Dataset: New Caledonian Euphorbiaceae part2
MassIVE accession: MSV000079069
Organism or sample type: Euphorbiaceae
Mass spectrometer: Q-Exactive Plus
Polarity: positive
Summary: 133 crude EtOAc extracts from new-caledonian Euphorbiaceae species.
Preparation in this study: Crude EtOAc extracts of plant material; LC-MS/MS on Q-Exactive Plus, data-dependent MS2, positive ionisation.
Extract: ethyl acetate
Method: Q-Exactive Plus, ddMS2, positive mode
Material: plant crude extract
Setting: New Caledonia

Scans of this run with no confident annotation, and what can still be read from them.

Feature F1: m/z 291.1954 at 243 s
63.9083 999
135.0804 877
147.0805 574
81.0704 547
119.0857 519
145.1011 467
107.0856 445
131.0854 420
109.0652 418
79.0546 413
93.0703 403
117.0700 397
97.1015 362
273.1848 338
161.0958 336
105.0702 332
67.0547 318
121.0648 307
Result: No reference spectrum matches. No confident formula. By mass alone: 145.1011 C11H13+, 135.0804 C9H11O+, 131.0854 C10H11+, 121.0648 C8H9O+, 119.0857 C9H11+, 117.0700 C9H9+, 109.0652 C7H9O+, 107.0856 C8H11+, 105.0702 C8H9+, 97.1015 C7H13+, 93.0703 C7H9+, 81.0704 C6H9+, 79.0546 C6H7+, 67.0547 C5H7+.

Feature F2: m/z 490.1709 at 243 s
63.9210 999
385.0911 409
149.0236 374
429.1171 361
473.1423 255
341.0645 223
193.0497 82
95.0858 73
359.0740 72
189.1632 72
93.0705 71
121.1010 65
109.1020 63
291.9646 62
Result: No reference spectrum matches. No confident formula. By mass alone: 121.1010 C9H13+, 109.1020 C8H13+, 95.0858 C7H11+, 93.0705 C7H9+.

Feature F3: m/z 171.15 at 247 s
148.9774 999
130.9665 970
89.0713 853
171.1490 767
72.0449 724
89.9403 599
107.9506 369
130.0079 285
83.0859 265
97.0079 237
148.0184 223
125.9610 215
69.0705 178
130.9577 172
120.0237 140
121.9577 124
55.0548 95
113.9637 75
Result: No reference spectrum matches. No confident formula. By mass alone: 89.0713 C3H9N2O+, 83.0859 C6H11+, 72.0449 C3H6NO+, 69.0705 C5H9+, 55.0548 C4H7+.

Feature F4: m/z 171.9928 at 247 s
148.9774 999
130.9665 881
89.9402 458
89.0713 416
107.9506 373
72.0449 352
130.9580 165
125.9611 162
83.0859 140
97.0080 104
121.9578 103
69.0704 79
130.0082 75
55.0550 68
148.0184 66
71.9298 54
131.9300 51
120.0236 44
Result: Likely inorganic or metal-containing ion.

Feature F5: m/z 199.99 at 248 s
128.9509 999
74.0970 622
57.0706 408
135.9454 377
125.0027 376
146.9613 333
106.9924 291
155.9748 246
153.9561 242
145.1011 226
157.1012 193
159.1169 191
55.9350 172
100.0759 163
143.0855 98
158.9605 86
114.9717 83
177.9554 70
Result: Probably not a sample metabolite as such: iron adduct ion, FeC4H13O3Cl+.

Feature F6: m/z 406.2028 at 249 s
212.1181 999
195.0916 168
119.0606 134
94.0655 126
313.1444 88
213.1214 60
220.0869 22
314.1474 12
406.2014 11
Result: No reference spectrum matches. No confident formula. By mass alone: 119.0606 C7H7N2+, 94.0655 C6H8N+.

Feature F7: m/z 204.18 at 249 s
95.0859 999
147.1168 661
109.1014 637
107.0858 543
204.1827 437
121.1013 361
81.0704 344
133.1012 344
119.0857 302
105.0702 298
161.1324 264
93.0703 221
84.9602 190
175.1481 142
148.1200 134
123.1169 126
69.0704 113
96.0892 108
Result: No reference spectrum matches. No confident formula.

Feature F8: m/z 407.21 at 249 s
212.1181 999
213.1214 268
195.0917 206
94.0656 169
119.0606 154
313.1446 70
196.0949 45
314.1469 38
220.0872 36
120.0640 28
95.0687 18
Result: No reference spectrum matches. No confident formula. By mass alone: 119.0606 C7H7N2+, 94.0656 C6H8N+.

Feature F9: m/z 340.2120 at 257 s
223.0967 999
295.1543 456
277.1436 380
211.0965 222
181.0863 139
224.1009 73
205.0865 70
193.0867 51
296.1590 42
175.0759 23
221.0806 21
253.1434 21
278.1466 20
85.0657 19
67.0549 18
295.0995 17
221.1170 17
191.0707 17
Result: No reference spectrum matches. No confident formula.

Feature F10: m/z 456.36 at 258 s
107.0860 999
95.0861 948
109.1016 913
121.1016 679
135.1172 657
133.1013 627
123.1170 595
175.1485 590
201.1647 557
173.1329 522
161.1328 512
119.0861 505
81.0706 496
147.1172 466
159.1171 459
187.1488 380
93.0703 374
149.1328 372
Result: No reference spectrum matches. No confident formula. By mass alone: 173.1329 C13H17+, 161.1328 C12H17+, 159.1171 C12H15+, 149.1328 C11H17+, 147.1172 C11H15+, 135.1172 C10H15+, 133.1013 C10H13+, 123.1170 C9H15+, 121.1016 C9H13+, 119.0861 C9H11+, 109.1016 C8H13+, 107.0860 C8H11+, 95.0861 C7H11+, 93.0703 C7H9+, 81.0706 C6H9+.

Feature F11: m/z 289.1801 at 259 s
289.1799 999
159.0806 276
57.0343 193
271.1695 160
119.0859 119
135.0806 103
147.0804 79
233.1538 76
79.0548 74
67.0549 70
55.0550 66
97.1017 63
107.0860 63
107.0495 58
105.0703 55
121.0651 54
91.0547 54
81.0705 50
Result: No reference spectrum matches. No confident formula. By mass alone: 135.0806 C9H11O+, 121.0651 C8H9O+, 119.0859 C9H11+, 107.0860 C8H11+, 107.0495 C7H7O+, 105.0703 C8H9+, 97.1017 C7H13+, 91.0547 C7H7+, 81.0705 C6H9+, 79.0548 C6H7+, 67.0549 C5H7+.

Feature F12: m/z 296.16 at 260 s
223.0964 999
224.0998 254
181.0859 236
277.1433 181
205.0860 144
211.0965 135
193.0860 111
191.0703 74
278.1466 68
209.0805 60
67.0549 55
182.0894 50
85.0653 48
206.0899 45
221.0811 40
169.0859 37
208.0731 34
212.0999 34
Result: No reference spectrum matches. No confident formula. By mass alone: 67.0549 C5H7+.

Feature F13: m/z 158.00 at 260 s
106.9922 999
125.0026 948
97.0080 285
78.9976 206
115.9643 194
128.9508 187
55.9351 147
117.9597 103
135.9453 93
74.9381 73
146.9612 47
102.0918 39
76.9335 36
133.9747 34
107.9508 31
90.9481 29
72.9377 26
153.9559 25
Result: Likely inorganic or metal-containing ion. A better scan would help confirm this.

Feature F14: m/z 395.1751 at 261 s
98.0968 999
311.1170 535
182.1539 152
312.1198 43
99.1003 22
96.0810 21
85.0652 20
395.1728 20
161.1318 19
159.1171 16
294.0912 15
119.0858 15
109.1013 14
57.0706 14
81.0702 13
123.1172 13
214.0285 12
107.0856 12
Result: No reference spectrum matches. No confident formula. By mass alone: 98.0968 C6H12N+.

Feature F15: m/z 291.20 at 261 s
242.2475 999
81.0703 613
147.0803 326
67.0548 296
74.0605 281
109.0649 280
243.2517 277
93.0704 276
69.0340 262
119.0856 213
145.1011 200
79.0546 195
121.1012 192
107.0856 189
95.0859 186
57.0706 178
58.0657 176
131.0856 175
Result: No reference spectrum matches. No confident formula. By mass alone: 81.0703 C6H9+, 79.0546 C6H7+, 74.0605 C3H8NO+, 69.0340 C4H5O+, 67.0548 C5H7+, 58.0657 C3H8N+, 57.0706 C4H9+.

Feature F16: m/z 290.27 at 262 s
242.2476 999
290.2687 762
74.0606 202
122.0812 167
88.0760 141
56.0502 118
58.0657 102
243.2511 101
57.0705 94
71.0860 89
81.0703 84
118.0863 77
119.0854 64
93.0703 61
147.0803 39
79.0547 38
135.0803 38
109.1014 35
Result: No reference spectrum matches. No confident formula. By mass alone: 122.0812 C4H12NO3+, 118.0863 C5H12NO2+, 88.0760 C4H10NO+, 81.0703 C6H9+, 74.0606 C3H8NO+, 71.0860 C5H11+, 58.0657 C3H8N+, 57.0705 C4H9+, 56.0502 C3H6N+.

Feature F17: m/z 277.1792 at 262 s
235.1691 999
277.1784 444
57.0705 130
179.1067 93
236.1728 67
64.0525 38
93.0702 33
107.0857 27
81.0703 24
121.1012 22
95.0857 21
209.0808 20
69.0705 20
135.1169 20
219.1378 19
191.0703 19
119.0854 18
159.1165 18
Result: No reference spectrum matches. No confident formula. By mass alone: 57.0705 C4H9+.

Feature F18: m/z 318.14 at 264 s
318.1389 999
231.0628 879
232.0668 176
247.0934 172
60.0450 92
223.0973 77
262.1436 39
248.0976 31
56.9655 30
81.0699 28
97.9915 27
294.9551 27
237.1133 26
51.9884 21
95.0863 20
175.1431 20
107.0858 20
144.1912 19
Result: Ion formula probably C16H22NaO5+. The selected precursor is its M+1 isotope peak.

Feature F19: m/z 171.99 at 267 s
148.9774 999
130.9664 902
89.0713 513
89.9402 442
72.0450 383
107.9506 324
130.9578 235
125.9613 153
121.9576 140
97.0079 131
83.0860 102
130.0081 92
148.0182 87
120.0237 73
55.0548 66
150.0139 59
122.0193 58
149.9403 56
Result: Likely inorganic or metal-containing ion.

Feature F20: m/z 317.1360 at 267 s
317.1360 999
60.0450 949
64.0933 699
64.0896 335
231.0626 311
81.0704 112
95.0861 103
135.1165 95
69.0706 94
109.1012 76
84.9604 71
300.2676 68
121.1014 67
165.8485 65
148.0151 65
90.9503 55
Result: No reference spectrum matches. No confident formula. By mass alone: 135.1165 C10H15+, 121.1014 C9H13+, 109.1012 C8H13+, 95.0861 C7H11+, 81.0704 C6H9+, 69.0706 C5H9+, 60.0450 C2H6NO+.

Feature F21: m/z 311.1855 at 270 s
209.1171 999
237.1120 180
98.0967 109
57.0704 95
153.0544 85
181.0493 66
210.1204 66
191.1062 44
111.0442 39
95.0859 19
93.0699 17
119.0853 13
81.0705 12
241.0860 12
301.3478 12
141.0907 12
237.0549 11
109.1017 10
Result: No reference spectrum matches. No confident formula. By mass alone: 98.0967 C6H12N+, 57.0704 C4H9+.

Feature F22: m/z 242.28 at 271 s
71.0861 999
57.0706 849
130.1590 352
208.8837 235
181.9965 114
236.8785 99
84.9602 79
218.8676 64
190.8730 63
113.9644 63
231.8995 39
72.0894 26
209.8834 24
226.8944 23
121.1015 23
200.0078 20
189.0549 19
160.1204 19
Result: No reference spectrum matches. No confident formula.

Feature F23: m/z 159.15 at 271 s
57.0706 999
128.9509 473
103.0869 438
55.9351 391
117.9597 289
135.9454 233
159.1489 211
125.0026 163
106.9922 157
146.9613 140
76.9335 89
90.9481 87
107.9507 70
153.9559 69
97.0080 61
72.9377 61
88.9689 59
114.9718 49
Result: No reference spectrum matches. No confident formula. By mass alone: 103.0869 C4H11N2O+, 57.0706 C4H9+.

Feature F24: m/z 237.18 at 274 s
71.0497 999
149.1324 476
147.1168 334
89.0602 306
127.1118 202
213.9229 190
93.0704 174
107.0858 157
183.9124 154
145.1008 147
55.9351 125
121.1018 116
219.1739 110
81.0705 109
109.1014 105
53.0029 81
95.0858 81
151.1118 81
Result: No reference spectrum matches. No confident formula. By mass alone: 89.0602 C4H9O2+.

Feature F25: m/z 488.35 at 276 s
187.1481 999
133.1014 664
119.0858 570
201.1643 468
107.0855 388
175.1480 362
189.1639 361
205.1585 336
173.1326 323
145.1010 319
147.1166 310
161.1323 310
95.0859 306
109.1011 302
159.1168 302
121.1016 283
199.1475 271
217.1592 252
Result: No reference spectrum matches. No confident formula. By mass alone: 173.1326 C13H17+, 161.1323 C12H17+, 159.1168 C12H15+, 147.1166 C11H15+, 145.1010 C11H13+, 133.1014 C10H13+, 121.1016 C9H13+, 119.0858 C9H11+, 109.1011 C8H13+, 107.0855 C8H11+, 95.0859 C7H11+.
